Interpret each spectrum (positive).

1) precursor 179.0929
strong (>30%): 137.082 [C6H9N4+ (loss of C2H2O)]
medium (5-30%): 68.050 [C4H6N+ (loss of C4H5N3O)] 81.045 [C4H5N2+ (loss of C4H6N2O)] 95.060 [C5H7N2+ (loss of C3H4N2O)] 96.056 [C4H6N3+ (loss of C4H5NO)] 97.076 [C5H9N2+ (loss of C3H2N2O)] 110.071 [C5H8N3+ (loss of C3H3NO)] 112.087 [C5H10N3+ (loss of C3HNO)] 116.972 120.056 [C6H6N3+ (loss of C2H5NO)] 122.072 [C6H8N3+ (loss of C2H3NO)] 136.087 [C7H10N3+ (loss of HNCO)] 138.087 138.103 139.098 155.975 161.082 [C8H9N4+ (loss of H2O)] 179.093 [precursor]
weak (<5%): 111.092 [C6H11N2+ (loss of C2N2O)] 137.107 139.988 162.102
ID: Ion C8H11N4O+, likely [M+H]+ of C8H10N4O; structure open. (p = 0.85). Retention time: 7.5 min.

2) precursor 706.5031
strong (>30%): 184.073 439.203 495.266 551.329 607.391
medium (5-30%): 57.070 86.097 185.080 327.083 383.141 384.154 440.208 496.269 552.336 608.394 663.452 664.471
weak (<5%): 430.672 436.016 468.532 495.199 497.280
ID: By mass alone: 86.097 C5H12N+, 57.070 C4H9+. Retention time: 7.7 min.

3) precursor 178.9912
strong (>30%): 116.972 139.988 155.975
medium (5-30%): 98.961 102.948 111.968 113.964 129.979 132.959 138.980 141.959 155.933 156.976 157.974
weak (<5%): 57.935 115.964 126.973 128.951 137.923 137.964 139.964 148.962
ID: Likely inorganic or metal-containing ion. (p = 0.80). Retention time: 7.8 min.

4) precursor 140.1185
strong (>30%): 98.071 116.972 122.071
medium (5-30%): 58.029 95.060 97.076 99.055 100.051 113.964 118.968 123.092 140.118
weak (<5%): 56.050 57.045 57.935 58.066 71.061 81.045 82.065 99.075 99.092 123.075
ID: Ion C7H14N3+, likely [M+H]+ of C7H13N3; structure open. Retention time: 7.3 min.

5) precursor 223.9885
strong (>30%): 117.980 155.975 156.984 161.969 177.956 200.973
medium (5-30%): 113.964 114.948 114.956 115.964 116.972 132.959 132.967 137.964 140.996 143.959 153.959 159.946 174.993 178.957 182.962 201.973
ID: Likely inorganic or metal-containing ion. (p = 0.80). Retention time: 7.8 min.

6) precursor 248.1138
strong (>30%): 137.082 [C6H9N4+ (loss of C5H5NO2)] 161.082 [C8H9N4+ (loss of C3H5NO2)] 179.093 [C8H11N4O+ (loss of C3H3NO)]
medium (5-30%): 95.061 [C5H7N2+ (loss of C6H7N3O2)] 120.057 124.087 [C6H10N3+ (loss of C5H4N2O2)] 162.086 165.077 [C7H9N4O+ (loss of C4H5NO)] 180.096 202.112 207.091 220.119 [C10H14N5O+ (loss of CO)] 221.127
weak (<5%): 59.061 68.050 110.072 112.088 122.072 125.091 138.087 164.120 205.123
ID: Ion formula probably C11H14N5O2+. (p = 0.61). Retention time: 7.5 min.

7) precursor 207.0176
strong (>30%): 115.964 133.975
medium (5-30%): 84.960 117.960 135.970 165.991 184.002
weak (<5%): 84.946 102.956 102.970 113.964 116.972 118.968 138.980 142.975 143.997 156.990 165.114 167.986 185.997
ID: Likely inorganic or metal-containing ion. (p = 0.80). Retention time: 7.8 min.

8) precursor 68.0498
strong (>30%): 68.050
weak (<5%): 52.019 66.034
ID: Ion C4H6N+, likely [M+H]+ of C4H5N; structure open. Retention time: 7.5 min.

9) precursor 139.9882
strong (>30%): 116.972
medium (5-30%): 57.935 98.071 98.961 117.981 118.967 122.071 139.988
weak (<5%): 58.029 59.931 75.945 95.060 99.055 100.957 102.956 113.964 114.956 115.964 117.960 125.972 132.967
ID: Likely inorganic or metal-containing ion. (p = 0.80). Retention time: 7.7 min.

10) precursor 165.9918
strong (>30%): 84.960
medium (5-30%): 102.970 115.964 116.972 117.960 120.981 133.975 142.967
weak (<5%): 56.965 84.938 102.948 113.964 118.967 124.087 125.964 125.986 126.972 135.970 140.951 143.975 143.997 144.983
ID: Likely inorganic or metal-containing ion. (p = 0.80). Retention time: 7.8 min.

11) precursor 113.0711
strong (>30%): 70.065 [C4H8N+ (loss of HNCO)] 83.060 [C4H7N2+ (loss of CH2O)] 96.081
medium (5-30%): 54.034 [C3H4N+ (loss of C2H5NO)] 56.050 [C3H6N+ (loss of C2H3NO)] 58.066 [C3H8N+ (loss of C2HNO)] 60.045 [C2H6NO+ (loss of C3H3N)] 70.053 71.061 [C3H7N2+ (loss of C2H2O)] 72.081 84.064 85.076 [C4H9N2+ (loss of CO)] 95.060 [C5H7N2+ (loss of H2O)] 97.076 113.071 [precursor]
weak (<5%): 59.037 68.050 [C4H6N+ (loss of CH3NO)] 71.037 71.069 72.045 [C3H6NO+ (loss of C2H3N)] 89.002 98.007
ID: Ion C5H9N2O+, likely [M+H]+ of C5H8N2O; structure open. (p = 0.78). Retention time: 7.4 min.

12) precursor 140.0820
strong (>30%): 98.071 [C4H8N3+ (loss of C2H2O)] 116.972 122.071 [C6H8N3+ (loss of H2O)] 140.082 [precursor]
medium (5-30%): 58.029 [C2H4NO+ (loss of C4H6N2)] 95.060 [C5H7N2+ (loss of CH3NO)] 97.076 [C5H9N2+ (loss of HNCO)] 99.055 [C4H7N2O+ (loss of C2H3N)] 100.051 [C3H6N3O+ (loss of C3H4)] 113.964 118.968 123.092
weak (<5%): 56.050 [C3H6N+ (loss of C3H4N2O)] 57.045 [C2H5N2+ (loss of C4H5NO)] 59.061 71.061 [C3H7N2+ (loss of C3H3NO)] 81.045 82.065 [C5H8N+ (loss of CH2N2O)] 99.075 99.092 111.092 123.075
ID: Ion C6H10N3O+, likely [M+H]+ of C6H9N3O; structure open. (p = 0.85). Retention time: 7.6 min.

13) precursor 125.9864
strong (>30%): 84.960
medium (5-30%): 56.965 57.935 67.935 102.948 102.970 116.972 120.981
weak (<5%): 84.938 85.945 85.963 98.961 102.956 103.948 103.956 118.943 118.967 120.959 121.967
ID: Likely inorganic or metal-containing ion. (p = 0.80). Retention time: 7.8 min.

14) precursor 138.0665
strong (>30%): 56.050 [C3H6N+ (loss of C3H2N2O)] 96.056 [C4H6N3+ (loss of C2H2O)] 97.076 98.071 111.055 [C5H7N2O+ (loss of HCN)] 116.972 122.071
medium (5-30%): 55.042 58.029 [C2H4NO+ (loss of C4H4N2)] 58.066 69.045 [C3H5N2+ (loss of C3H3NO)] 70.065 [C4H8N+ (loss of C2N2O)] 81.045 [C4H5N2+ (loss of C2H3NO)] 83.060 [C4H7N2+ (loss of C2HNO)] 95.060 [C5H7N2+ (loss of HNCO)] 97.040 [C4H5N2O+ (loss of C2H3N)] 97.064 98.048 99.055 [C4H7N2O+ (loss of C2HN)] 111.092 121.076 138.067 [precursor]
ID: Ion formula probably C6H8N3O+. (p = 0.74). Retention time: 7.4 min.

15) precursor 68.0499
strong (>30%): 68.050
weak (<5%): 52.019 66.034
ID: Ion C4H6N+, likely [M+H]+ of C4H5N; structure open. Retention time: 7.6 min.

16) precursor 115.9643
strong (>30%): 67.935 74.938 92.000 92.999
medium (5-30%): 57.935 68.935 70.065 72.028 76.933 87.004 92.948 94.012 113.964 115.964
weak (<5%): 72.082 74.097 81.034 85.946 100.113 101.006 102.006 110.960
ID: Likely nickel adduct ion: NiC2H4NO+. A better scan would help confirm this. (p = 0.76). Retention time: 7.8 min.

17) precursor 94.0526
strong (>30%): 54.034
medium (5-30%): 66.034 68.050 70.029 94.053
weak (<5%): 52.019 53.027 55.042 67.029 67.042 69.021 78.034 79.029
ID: By mass alone: 54.034 C3H4N+. Retention time: 7.6 min.

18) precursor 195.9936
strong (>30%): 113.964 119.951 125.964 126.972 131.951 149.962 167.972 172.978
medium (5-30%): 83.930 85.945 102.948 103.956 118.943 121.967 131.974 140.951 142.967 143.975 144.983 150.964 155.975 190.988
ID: Likely inorganic or metal-containing ion. (p = 0.80). Retention time: 7.8 min.

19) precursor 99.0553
strong (>30%): 56.050 [C3H6N+ (loss of HNCO)] 72.045 [C3H6NO+ (loss of HCN)] 82.065 99.055 [precursor]
medium (5-30%): 54.034 [C3H4N+ (loss of CH3NO)] 57.045 [C2H5N2+ (loss of C2H2O)] 58.029 [C2H4NO+ (loss of C2H3N)] 58.053 58.066 59.061 72.068 81.045 [C4H5N2+ (loss of H2O)] 85.040 [C3H5N2O+ (loss of CH2)]
weak (<5%): 55.042 55.055 57.053 69.045 70.065 71.061 [C3H7N2+ (loss of CO)] 73.048 83.060 83.069
ID: Ion C4H7N2O+, likely [M+H]+ of C4H6N2O; structure open. (p = 0.90). Retention time: 7.5 min.

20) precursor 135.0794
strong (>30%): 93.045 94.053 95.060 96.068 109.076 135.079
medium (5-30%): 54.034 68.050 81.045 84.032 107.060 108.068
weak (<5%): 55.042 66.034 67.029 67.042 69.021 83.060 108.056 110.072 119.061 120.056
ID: Precursor loses HCN to 108.068. Retention time: 7.6 min.

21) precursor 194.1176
strong (>30%): 135.044 [C8H7O2+ (loss of C3H9N)] 194.118 [precursor]
medium (5-30%): 58.066 [C3H8N+ (loss of C8H8O2)] 85.076 110.071 111.093 112.087 125.964 131.953 136.048 136.087 149.962 151.100 153.116 172.978 177.114
weak (<5%): 59.061 68.943 70.065 [C4H8N+ (loss of C7H8O2)] 124.089 138.105 155.975
ID: Ion C11H16NO2+, likely [M+H]+ of C11H15NO2; structure open. (p = 0.76). Retention time: 7.7 min.

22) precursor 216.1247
strong (>30%): 134.072 [C7H8N3+ (loss of C4H6N2)] 173.083 [C9H9N4+ (loss of C2H5N)] 175.098 [C9H11N4+ (loss of C2H3N)] 176.095 [C8H10N5+ (loss of C3H4)] 176.107 216.125 [precursor]
medium (5-30%): 81.046 [C4H5N2+ (loss of C7H9N3)] 83.061 [C4H7N2+ (loss of C7H7N3)] 95.061 [C5H7N2+ (loss of C6H7N3)] 97.077 [C5H9N2+ (loss of C6H5N3)] 107.062 [C6H7N2+ (loss of C5H7N3)] 122.073 [C6H8N3+ (loss of C5H6N2)] 133.065 135.068 [C6H7N4+ (loss of C5H7N)] 135.080 136.089 [C7H10N3+ (loss of C4H4N2)] 148.089 [C8H10N3+ (loss of C3H4N2)] 149.084 [C7H9N4+ (loss of C4H5N)] 163.100 174.090 177.103 180.080
ID: Ion formula C11H14N5+; adduct and structure open. A better scan would help confirm this. (p = 0.95). Retention time: 7.3 min.

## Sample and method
MS platform: Q-Exactive
Run details: run type: blank
Project: Mouse Mesenteric Lymph Node Metabolites
Tags: Mouse, Lymph Node
MassIVE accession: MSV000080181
